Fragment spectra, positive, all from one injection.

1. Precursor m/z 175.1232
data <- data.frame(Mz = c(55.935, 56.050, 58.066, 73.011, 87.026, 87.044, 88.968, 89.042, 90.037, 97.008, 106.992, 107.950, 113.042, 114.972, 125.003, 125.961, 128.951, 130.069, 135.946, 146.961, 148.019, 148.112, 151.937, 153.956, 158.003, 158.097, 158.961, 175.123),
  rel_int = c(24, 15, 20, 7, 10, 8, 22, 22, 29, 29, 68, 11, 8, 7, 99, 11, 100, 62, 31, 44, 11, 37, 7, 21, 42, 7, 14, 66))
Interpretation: Ion formula C11H15N2+; adduct and structure open. Possibly formed in the source. Some main peaks are unassigned, so the spectrum may be mixed. It comes off at 47 s.

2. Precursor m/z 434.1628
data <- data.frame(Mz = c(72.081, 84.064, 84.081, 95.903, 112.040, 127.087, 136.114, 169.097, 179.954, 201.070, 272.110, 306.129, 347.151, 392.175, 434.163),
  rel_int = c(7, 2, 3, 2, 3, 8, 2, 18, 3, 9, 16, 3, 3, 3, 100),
  ann = c("C4H10N+", NA, "C5H10N+", NA, "C5H6NO2+", NA, NA, NA, "C3O9+•", "C16H9+", "C10H19NNaO6+", NA, NA, NA, "C16H29NNaO11+ precursor"))
Interpretation: Ion C16H29NNaO11+, likely [M+Na]+ of C16H29NO11; structure open. Likely class: Organooxygen compounds. This ion alone may not settle the call. Estimated probability 0.90. It comes off at 25 s.

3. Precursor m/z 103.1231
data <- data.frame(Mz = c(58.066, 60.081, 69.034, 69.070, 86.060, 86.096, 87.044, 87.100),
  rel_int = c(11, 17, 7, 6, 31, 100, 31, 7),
  ann = c("C3H8N+ (loss of C2H7N)", "C3H10N+ (loss of C2H5N)", NA, NA, NA, "C5H12N+ (loss of NH3)", NA, NA))
Interpretation: Tentatively Cadaverine, NCCCCCN (C5H14N2, [M+H]+). Likely class: Organonitrogen compounds. Estimated probability 0.67. It comes off at 14 s.
Ranked candidates for C5H14N2 [M+H]+: Cadaverine, NCCCCCN: 67%; something else: 33%

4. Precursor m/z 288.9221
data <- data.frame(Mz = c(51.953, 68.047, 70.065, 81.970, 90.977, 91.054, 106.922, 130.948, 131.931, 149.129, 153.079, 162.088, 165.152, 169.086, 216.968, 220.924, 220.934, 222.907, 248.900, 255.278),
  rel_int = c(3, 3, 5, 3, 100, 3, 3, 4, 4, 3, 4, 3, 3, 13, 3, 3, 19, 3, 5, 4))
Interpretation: Likely inorganic or metal-containing ion. Estimated probability 0.80. It comes off at 153 s.

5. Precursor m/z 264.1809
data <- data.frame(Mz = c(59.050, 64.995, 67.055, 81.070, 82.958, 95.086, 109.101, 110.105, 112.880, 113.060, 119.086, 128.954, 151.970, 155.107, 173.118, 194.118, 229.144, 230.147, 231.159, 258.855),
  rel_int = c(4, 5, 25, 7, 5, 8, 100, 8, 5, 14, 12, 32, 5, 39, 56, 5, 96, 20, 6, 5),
  ann = c("C3H7O+", NA, "C5H7+", "C6H9+", NA, "C7H11+", "C8H13+", NA, NA, "C6H9O2+", "C9H11+", NA, NA, "C9H15O2+", "C9H17O3+ (loss of C3H9NO2)", "C11H16NO2+ (loss of CH10O3)", "C12H21O4+ (loss of H2O + NH3)", NA, NA, NA))
Interpretation: A weak lead: MG 9:1;O, C12H22O5, [M+NH4]+. Estimated probability 0.54. It comes off at 178 s.

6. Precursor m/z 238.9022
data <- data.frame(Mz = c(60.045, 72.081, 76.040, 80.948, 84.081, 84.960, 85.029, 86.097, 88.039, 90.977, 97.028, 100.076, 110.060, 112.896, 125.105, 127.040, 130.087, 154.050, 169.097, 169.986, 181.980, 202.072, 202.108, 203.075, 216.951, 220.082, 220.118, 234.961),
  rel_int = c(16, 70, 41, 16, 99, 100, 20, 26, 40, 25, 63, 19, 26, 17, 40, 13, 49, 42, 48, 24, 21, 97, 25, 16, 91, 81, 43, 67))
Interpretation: No formula scored well. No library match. It comes off at 14 s.

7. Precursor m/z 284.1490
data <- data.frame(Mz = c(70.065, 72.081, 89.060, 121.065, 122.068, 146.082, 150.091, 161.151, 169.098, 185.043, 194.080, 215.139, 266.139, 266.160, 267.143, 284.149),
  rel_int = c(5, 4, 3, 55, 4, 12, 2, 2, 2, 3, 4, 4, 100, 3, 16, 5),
  ann = c("C4H8N+", NA, NA, "C8H9O+", NA, "C6H12NO3+", NA, NA, NA, NA, NA, NA, "C14H20NO4+ (loss of H2O)", NA, NA, "C14H22NO5+ precursor"))
Interpretation: Ion C14H22NO5+, likely [M+H]+ of C14H21NO5; structure open. Estimated probability 0.90. It comes off at 33 s.

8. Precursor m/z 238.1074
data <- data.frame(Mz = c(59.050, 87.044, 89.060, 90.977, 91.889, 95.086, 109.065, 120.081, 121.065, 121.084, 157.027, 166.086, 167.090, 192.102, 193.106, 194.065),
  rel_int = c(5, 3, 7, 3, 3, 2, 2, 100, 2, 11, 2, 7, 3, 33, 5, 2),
  ann = c("C3H7O+", NA, "C4H9O2+", NA, NA, NA, NA, "C8H10N+", NA, NA, NA, "C9H12NO2+ (loss of C3H4O2)", NA, "C11H14NO2+ (loss of CH2O2)", NA, NA))
Interpretation: Tentatively N-lactoyl-phenylalanine, CC(O)C(=O)NC(Cc1ccccc1)C(=O)O (C12H15NO4, [M+H]+). Estimated probability 0.58. It comes off at 166 s.
Ranked candidates for C12H15NO4 [M+H]+: N-lactoyl-phenylalanine, CC(O)C(=O)NC(Cc1ccccc1)C(=O)O: 58%; 3-hydroxypropionyl phenylalanine, O=C(CCO)NC(Cc1ccccc1)C(=O)O: 7%; something else: 35%

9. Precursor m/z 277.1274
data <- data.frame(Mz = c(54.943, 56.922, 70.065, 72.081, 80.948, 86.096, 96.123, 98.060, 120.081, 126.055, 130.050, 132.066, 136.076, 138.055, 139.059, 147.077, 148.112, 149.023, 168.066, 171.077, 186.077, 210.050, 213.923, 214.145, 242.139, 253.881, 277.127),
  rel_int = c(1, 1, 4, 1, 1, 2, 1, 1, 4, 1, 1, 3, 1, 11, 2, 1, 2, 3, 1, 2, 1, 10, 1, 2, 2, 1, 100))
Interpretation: Low-mass fragments fit 171.077 C7H11N2O3+, 168.066 C8H10NO3+, 147.077 C5H11N2O3+, 138.055 C7H8NO2+, 136.076 C8H10NO+, 132.066 C5H10NO3+, 130.050 C5H8NO3+, 126.055 C6H8NO2+, 120.081 C8H10N+, 98.060 C5H8NO+, 86.096 C5H12N+, 72.081 C4H10N+, 70.065 C4H8N+. Commonly read as 120.081 (phenylalanine immonium), 86.096 (leucine or isoleucine immonium), 70.065 (proline immonium), though other structures fit. No formula scored well. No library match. It comes off at 32 s.

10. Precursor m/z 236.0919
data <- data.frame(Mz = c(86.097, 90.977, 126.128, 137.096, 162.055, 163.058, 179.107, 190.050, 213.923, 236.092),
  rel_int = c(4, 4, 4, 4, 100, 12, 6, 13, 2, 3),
  ann = c(NA, NA, NA, "C9H13O+ (loss of C3HNO3)", "C9H8NO2+ (loss of C3H6O2)", NA, NA, "C10H8NO3+ (loss of C2H6O)", NA, "C12H14NO4+ precursor"))
Interpretation: Ion C12H14NO4+, likely [M+H]+ of C12H13NO4; structure open. Estimated probability 0.87. It comes off at 182 s.

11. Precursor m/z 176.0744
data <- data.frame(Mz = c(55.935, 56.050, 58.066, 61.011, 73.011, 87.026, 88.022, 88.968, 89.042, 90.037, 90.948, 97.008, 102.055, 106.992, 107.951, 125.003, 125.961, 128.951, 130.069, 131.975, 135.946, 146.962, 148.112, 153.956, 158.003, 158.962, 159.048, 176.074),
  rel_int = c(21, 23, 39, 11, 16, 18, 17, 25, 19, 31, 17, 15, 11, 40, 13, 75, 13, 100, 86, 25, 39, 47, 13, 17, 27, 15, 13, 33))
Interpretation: Ion formula probably C7H14NO2S+. This spectrum alone may not be enough to confirm it. Some main peaks are unassigned, so the spectrum may be mixed. It comes off at 45 s.

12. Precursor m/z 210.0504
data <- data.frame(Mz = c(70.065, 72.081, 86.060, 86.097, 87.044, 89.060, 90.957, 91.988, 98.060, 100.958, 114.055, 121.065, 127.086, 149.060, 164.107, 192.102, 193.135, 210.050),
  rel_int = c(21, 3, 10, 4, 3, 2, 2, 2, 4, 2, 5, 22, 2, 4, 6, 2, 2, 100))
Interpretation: Low-mass fragments fit 114.055 C5H8NO2+, 87.044 C4H7O2+, 86.060 C4H8NO+. No formula scored well. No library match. It comes off at 31 s.

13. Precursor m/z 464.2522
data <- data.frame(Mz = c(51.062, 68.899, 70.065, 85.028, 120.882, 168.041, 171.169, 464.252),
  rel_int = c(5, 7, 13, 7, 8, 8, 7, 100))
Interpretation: Ion formula C25H35N3NaO4+; adduct and structure open. This ion alone may not settle the call. It comes off at 158 s.

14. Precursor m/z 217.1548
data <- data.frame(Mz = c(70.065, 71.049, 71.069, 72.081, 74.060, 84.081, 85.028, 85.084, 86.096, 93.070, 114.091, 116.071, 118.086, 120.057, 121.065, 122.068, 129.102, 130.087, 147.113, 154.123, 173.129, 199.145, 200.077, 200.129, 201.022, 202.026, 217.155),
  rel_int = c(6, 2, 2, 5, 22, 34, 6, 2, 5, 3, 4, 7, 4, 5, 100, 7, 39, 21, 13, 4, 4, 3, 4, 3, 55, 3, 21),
  ann = c("C4H8N+", NA, NA, "C4H10N+", "C3H8NO+", "C5H10N+", "C4H5O2+", NA, "C5H12N+", NA, NA, "C5H10NO2+", NA, NA, "C8H9O+ (loss of C2H12N2O2)", NA, "C6H13N2O+ (loss of C4H8O2)", "C6H12NO2+ (loss of C4H9NO)", "C6H15N2O2+ (loss of C4H6O)", "C9H16NO+ (loss of CH5NO2)", "C8H17N2O2+ (loss of C2H4O)", NA, NA, NA, NA, NA, "C10H21N2O3+ precursor"))
Interpretation: Tentatively Lys-C4:0, CCCC(=O)NC(CCCCN)C(=O)O (C10H20N2O3, [M+H]+). Likely class: Carboxylic acids and derivatives. Estimated probability 0.55. It comes off at 22 s.
Ranked candidates for C10H20N2O3 [M+H]+: Lys-C4:0, CCCC(=O)NC(CCCCN)C(=O)O: 55%; Ornithine-C5:0, CCCCC(=O)NC(CCCN)C(=O)O: 4%; something else: 41%

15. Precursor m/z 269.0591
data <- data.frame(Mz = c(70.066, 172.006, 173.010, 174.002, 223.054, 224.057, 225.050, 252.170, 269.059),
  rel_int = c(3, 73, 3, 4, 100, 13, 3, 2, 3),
  ann = c(NA, "C6H6NO3S+ (loss of C5H7NO)", NA, NA, "C10H11N2O2S+ (loss of CH2O2)", NA, NA, NA, "C11H13N2O4S+ precursor"))
Interpretation: Ion formula probably C11H13N2O4S+. Estimated probability 0.69. It comes off at 166 s.
